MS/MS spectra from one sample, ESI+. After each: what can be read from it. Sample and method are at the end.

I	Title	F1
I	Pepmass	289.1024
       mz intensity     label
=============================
  105.033       106  C7H5O+
  111.045       146 C6H7O2+
  125.089        87
  129.052       175 C4H10NaO3+
  155.104       117
  165.050       102 C7H10NaO3+
  169.082       222 C7H14NaO3+
  183.101       259 C10H15O3+
  191.057       160
  201.111       999 C10H17O4+ (loss of C4HNaO)
  202.117       157
  203.042        91
  209.065       244
  213.087       120 C12H14NaO2+ (loss of C2H4O3)
  215.024        87
  244.181       124
  248.064        98
  255.156       197
  259.087        87
  266.159        95
  273.169       241
  289.105       179 C14H18NaO5+ (precursor)
Tentative composition C14H18NaO5+. Another ion of the same compound would help confirm this. It comes off at 3.4 min.

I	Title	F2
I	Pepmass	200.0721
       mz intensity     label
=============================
   91.053       319   C7H7+
   95.048        77  C6H7O+
   96.961        71
  105.036        74 C4H9OS+ (loss of C5H5NO)
  109.100       205 C8H13+ (loss of CHNO2S)
  111.046        85
  119.058        68
  119.089       108
  121.100        63 C9H13+ (loss of HNO2S)
  128.053        74 C6H10NS+ (loss of C3H4O2)
  145.105        74
  147.116        68
  149.031        65
  155.016       999 C7H7O2S+ (loss of C2H7N)
  155.106       176
  156.017       165
  166.046        68
  167.103        85
  169.065        68
  178.999        68
  181.977        68
  200.075       225 C9H14NO2S+ (precursor)
Tentative composition C9H14NO2S+. It comes off at 3.7 min.

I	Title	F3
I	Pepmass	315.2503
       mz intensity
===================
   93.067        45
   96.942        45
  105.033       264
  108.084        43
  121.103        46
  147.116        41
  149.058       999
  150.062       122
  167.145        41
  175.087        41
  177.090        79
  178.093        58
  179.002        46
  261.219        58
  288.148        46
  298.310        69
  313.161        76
Tentative composition C18H35O4+. A better scan would help confirm this. It comes off at 5.6 min.

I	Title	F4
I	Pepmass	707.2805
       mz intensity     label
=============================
   93.064        42
  135.081        40 C9H11O+
  317.697        42
  365.134       999
  366.138       433
  367.137        53
  415.232        52
  528.412        44
  546.429        57
  673.417        45
  686.346        42
  704.448        53
  705.407        42
C40H44NaO10+; most likely C20H22O5 as [2M+Na]+. No structure assigned. Another ion of the same compound would help confirm this. It comes off at 7.0 min.

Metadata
Organism or sample type: Homo sapiens
Mass spectrometer: maXis
Material: skin swab
Project: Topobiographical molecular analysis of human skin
